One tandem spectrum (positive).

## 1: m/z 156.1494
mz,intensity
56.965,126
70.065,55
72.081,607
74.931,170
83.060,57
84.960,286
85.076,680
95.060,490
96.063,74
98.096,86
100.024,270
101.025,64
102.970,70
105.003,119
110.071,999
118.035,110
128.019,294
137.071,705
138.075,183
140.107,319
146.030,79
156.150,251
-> Ion formula probably C8H18N3+. Much of the strong signal is not assigned to this ion. It comes off at 16 s.

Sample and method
Sample origin: Rattus norvegicus
MS platform: maXis
Material: feces
Method: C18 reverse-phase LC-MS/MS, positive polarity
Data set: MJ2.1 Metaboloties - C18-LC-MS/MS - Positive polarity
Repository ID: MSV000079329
